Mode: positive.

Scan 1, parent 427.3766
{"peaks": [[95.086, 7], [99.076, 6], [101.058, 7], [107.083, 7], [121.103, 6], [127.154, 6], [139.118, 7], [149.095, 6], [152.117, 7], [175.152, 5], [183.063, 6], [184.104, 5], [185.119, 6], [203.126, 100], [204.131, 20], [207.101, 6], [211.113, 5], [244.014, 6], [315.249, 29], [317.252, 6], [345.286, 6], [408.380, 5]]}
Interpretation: C26H51O4+; most likely C26H50O4 as [M+H]+. No structure assigned. Likely class: Fatty Acyls. Retention 550 s.
Possible structures for C26H50O4 [M+H]+ (probability): Dioctyl sebacate, CCCCCCCCOC(=O)CCCCCCCCC(=O)OCCCCCCCC 0.32 | bis (2ethylhexyl) sebacate, CCCCC(CC)COC(=O)CCCCCCCCC(=O)OCC(CC)CCCC 0.03 | bis(6-methylheptyl) decanedioate, CC(C)CCCCCOC(=O)CCCCCCCCC(=O)OCCCCCC(C)C 0.03 | bis(2-ethylhexyl) 2-ethyloctanedioate, CCCCC(CC)COC(=O)CCCCCC(CC)C(=O)OCC(CC)CCCC 0.03 | other 0.59
Fragment ions: m/z 95.086 C7H11+ | m/z 149.095 C10H13O+ | m/z 203.126 C10H19O4+

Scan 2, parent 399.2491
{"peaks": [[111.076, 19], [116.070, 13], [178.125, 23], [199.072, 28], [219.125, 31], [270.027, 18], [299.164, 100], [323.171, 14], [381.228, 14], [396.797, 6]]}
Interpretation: The ion is C18H40O7P+. A better scan would help confirm this. Retention 550 s.

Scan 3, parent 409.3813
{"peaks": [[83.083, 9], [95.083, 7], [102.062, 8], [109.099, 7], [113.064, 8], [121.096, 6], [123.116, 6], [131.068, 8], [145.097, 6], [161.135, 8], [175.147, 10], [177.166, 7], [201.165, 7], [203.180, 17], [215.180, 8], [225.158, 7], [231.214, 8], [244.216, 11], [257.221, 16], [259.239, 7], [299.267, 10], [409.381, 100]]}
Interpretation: The ion is C30H49+. A better scan would help confirm this. Retention 551 s.

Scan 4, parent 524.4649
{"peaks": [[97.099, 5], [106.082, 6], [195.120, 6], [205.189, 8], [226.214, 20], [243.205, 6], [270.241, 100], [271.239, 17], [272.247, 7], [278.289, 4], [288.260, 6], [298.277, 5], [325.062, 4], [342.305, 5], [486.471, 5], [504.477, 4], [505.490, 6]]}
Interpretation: Best ion formula, uncertain: C32H62NO4+. A better scan would help confirm this. Retention 552 s.
Fragment ions: m/z 270.241 C16H32NO2+

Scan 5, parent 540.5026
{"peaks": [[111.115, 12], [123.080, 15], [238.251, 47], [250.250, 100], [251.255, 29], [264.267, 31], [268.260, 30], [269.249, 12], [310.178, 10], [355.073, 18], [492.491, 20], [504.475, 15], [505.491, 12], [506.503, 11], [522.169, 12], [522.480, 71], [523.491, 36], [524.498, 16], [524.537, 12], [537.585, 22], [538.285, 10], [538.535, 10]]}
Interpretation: The ion is C33H66NO4+. A better scan would help confirm this. Much of the strong signal is not assigned to this ion. Retention 557 s.

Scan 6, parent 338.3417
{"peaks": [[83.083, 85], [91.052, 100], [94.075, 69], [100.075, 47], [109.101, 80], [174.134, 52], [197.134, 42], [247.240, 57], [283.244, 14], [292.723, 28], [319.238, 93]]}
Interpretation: Small ions: 109.101 C8H13+. No formula scored well. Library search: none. Retention 559 s.

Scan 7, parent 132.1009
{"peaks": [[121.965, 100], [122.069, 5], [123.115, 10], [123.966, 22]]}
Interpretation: Best ion formula, uncertain: C6H14NO2+. A better scan would help confirm this. Much of the strong signal is not assigned to this ion. Retention 566 s.

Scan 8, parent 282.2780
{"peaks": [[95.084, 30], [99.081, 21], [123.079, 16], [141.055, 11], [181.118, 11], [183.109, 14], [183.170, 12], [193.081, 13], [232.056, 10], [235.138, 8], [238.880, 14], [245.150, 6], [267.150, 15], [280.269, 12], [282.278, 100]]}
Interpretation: Best ion formula, uncertain: C18H36NO+. Retention 572 s.

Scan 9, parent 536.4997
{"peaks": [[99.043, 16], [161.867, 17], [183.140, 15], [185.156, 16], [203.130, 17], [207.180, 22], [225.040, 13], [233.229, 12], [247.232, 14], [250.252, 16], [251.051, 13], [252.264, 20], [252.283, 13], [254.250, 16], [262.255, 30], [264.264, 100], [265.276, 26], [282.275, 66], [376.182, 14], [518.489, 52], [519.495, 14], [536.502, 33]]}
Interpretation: The ion is C34H66NO3+. A better scan would help confirm this. Retention 572 s.

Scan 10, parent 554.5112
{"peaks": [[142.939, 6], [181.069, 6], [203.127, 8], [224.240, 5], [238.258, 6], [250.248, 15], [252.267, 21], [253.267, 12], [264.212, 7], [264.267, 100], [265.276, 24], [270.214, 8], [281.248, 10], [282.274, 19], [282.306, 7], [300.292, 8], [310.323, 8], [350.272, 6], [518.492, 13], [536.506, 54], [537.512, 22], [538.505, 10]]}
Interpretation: Probably Cer 34:1;O3, C34H67NO4, as [M+H]+. Retention 573 s.
Fragment ions: m/z 203.127 C10H19O4+ | m/z 252.267 C17H34N+ | m/z 264.267 C18H34N+ | m/z 281.248 C18H33O2+ | m/z 518.492 C34H64NO2+ | m/z 536.506 C34H66NO3+

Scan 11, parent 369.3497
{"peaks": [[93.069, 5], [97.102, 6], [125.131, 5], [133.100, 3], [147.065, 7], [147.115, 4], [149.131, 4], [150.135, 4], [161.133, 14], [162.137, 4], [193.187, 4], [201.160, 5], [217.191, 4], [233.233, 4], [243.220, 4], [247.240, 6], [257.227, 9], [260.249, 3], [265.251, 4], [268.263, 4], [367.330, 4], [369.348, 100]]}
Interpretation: The ion is C27H45+. A better scan would help confirm this. Retention 575 s.

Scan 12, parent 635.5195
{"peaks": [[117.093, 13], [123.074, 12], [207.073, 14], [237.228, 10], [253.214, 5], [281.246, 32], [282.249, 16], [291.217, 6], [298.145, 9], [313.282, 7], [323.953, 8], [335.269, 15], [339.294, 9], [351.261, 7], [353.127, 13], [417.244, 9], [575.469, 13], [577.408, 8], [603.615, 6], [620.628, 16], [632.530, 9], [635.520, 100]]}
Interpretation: Best ion formula, uncertain: C37H72NaO6+. This ion alone may not settle the call. Retention 576 s.

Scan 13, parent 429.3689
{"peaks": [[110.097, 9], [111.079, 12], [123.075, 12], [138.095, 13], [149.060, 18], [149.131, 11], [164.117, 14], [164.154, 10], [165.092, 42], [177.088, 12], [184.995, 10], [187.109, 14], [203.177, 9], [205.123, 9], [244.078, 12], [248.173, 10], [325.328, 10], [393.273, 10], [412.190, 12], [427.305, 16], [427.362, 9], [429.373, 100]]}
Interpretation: The ion is C29H49O2+. A better scan would help confirm this. Retention 582 s.

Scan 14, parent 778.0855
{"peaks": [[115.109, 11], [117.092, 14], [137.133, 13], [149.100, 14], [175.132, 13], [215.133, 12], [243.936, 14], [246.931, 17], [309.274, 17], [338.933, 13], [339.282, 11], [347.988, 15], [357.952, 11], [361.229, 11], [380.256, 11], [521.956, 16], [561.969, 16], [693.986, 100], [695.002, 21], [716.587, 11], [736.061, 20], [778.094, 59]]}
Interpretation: Small ions: 137.133 C10H17+, 117.092 C6H13O2+. No formula scored well. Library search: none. Retention 584 s.

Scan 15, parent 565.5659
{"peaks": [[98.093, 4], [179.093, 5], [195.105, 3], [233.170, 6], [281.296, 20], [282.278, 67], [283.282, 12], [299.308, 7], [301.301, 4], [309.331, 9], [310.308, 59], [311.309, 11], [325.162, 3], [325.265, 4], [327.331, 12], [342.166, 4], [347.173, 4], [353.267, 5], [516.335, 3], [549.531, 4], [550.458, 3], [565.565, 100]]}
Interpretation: [M+H]+ of C36H72N2O2; probably N-[2-(hexadecanoylamino)ethyl]octadecanamide, CCCCCCCCCCCCCCCCCC(=O)NCCNC(=O)CCCCCCCCCCCCCCC or a near isomer. Likely class: Fatty Acyls. A better scan would help confirm this. Retention 585 s.
Possible structures for C36H72N2O2 [M+H]+ (probability): N-[2-(hexadecanoylamino)ethyl]octadecanamide, CCCCCCCCCCCCCCCCCC(=O)NCCNC(=O)CCCCCCCCCCCCCCC 0.74 | other 0.26
Fragment ions: m/z 281.296 C18H37N2+ | m/z 282.278 C18H36NO+ | m/z 310.308 C20H40NO+ | m/z 549.531 C35H69N2O2+ | m/z 565.565 C36H73N2O2+ precursor

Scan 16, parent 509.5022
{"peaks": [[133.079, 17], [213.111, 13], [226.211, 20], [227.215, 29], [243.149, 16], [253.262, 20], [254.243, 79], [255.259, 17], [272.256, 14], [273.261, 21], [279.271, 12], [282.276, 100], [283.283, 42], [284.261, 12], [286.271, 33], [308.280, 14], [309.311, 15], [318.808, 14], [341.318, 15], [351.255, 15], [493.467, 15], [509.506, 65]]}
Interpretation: Best ion formula, uncertain: C32H65N2O2+. A better scan would help confirm this. Much of the strong signal is not assigned to this ion. Retention 586 s.

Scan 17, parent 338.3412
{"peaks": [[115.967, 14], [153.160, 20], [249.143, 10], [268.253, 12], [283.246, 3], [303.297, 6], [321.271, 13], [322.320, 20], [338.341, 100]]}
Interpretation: Best ion formula, uncertain: C22H44NO+. A better scan would help confirm this. Retention 590 s.

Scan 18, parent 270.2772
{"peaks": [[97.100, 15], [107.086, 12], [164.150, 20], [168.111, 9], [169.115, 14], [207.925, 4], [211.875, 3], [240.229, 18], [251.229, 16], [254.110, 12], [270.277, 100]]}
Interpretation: Best ion formula, uncertain: C17H36NO+. A better scan would help confirm this. Retention 591 s.

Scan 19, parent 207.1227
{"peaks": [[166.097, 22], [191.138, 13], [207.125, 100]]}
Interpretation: The ion is C10H15N4O+. A better scan would help confirm this. Retention 592 s.
Fragment ions: m/z 166.097 C8H12N3O+ | m/z 207.125 C10H15N4O+ precursor

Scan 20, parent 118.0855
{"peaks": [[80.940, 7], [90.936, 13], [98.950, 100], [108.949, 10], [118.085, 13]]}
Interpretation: Best ion formula, uncertain: C5H12NO2+. Much of the strong signal is not assigned to this ion. Retention 596 s.

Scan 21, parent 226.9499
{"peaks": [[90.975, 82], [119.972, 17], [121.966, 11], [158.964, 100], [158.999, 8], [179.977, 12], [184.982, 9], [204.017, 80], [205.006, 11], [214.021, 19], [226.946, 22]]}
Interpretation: Probably not a sample metabolite as such: salt cluster ion, C3H3O6Na4+. A better scan would help confirm this. Retention 596 s.

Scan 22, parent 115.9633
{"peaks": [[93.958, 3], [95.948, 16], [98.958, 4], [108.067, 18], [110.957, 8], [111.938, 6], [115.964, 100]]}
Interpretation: Likely inorganic or metal-containing ion. A better scan would help confirm this. Retention 598 s.

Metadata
Species: Homo sapiens
Instrument: maXis
Preparation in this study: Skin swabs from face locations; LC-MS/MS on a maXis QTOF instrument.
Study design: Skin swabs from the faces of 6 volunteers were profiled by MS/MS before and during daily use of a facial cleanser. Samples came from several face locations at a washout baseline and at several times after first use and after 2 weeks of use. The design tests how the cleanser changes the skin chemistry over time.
Material: facial skin swab
Treatment: Colgate facial cleanser
Time: day 14, 84 hours after use
Study: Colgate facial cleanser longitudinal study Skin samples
Keywords: Facial cleanser, skin, temporal
